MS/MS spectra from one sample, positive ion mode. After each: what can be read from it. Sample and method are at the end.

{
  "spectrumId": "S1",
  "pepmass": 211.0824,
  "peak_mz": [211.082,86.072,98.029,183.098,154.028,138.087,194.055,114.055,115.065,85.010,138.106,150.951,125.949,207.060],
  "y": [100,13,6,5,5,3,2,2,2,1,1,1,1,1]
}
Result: Neutral losses: NH3 to 194.055. By mass alone: 114.055 C5H8NO2+. It comes off at 6.0 min.

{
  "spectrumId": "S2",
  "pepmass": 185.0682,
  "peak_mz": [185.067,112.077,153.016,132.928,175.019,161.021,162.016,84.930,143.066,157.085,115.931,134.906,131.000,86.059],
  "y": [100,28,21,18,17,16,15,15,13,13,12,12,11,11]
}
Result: By mass alone: 112.077 C6H10NO+. It comes off at 5.6 min.

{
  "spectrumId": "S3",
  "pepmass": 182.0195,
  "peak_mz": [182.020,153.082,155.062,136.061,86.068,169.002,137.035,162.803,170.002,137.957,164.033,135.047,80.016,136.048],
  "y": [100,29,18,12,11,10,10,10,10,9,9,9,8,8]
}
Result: No confident match or formula. It comes off at 5.4 min.

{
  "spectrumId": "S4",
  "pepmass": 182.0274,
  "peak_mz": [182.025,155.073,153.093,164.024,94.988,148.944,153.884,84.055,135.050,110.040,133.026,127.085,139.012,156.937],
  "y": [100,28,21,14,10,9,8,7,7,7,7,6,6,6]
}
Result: By mass alone: 139.012 C5H3N2O3+. It comes off at 5.9 min.

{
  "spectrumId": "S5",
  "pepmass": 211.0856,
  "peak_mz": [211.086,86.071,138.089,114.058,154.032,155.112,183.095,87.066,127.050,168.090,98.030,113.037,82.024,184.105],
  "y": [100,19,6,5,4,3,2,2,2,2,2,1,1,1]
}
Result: Tentative formulas, best first: C13H11N2O+ (score 0.27, explains 27%). It comes off at 6.2 min.

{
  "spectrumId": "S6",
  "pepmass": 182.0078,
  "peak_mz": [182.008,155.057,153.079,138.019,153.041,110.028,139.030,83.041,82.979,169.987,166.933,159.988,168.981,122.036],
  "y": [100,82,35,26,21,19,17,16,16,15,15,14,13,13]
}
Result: Neutral losses: CO2 to 138.019. It comes off at 4.4 min.

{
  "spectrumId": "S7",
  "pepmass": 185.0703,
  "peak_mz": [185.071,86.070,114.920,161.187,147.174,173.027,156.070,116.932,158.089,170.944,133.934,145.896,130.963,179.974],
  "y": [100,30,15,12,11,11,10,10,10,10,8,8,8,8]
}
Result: Unassigned. It comes off at 5.7 min.

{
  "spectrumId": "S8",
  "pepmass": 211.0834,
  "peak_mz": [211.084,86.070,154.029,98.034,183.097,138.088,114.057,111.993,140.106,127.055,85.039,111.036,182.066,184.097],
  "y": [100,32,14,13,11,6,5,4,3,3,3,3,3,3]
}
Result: By mass alone: 86.070 C3H8N3+, 85.039 C3H5N2O+. Tentative formulas, best first: C8H11N4O3+ (score 0.09, explains 41%). It comes off at 6.1 min.

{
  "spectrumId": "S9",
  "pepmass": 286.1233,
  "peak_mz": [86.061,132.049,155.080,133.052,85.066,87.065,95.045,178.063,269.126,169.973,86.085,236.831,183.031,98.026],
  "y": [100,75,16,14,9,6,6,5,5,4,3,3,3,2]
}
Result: By mass alone: 86.061 C4H8NO+, 85.066 C5H9O+. It comes off at 4.4 min.

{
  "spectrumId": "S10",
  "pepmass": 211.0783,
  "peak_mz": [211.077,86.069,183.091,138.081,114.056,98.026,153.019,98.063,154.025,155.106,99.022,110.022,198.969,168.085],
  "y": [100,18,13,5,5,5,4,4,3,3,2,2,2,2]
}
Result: Unknown. It comes off at 5.7 min.

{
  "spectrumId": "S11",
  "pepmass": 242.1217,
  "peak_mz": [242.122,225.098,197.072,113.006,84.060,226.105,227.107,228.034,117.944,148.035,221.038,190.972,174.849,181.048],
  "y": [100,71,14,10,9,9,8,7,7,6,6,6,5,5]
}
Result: Tentative formulas, best first: C8H20NO7+ (score 0.18, explains 32%). It comes off at 6.3 min.

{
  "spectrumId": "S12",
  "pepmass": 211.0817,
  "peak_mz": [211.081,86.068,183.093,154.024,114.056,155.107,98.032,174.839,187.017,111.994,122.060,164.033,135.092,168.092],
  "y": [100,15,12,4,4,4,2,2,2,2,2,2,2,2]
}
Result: By mass alone: 114.056 C5H8NO2+. It comes off at 5.9 min.

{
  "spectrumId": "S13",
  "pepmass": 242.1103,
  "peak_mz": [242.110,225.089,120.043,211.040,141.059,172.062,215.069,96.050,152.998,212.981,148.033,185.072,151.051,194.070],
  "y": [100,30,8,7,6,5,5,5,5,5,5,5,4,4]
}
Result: No annotation. It comes off at 5.6 min.

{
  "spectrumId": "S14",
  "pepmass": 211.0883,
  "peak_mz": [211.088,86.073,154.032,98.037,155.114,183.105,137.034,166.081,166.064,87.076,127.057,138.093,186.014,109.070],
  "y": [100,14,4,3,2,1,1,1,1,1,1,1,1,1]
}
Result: Tentative formulas, best first: C13H11N2O+ (score 0.09, explains 27%). It comes off at 6.4 min.

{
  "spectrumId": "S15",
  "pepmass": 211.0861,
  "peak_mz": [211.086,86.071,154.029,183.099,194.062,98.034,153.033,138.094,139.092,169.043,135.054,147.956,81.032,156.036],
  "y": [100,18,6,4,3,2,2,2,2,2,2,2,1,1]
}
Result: Tentative formulas, best first: C13H11N2O+ (score 0.95, explains 43%). Top candidate: [M+H]+ of C13H10N2O. Assuming C13H11N2O+: assigned ions: 135.054 C7H7N2O+, 81.032 C5H5O+. It comes off at 6.2 min.

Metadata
Study organism: Escherichia coli
MS platform: maXis 4G
Preparation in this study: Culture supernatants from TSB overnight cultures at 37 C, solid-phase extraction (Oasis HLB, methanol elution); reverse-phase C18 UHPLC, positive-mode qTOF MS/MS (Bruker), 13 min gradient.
Material: culture supernatant
Medium: tryptic soy broth
Extract: solid-phase extraction, methanol eluate
Study: AMG Bloom Attack
Keywords: bacteria, cultures, bloom
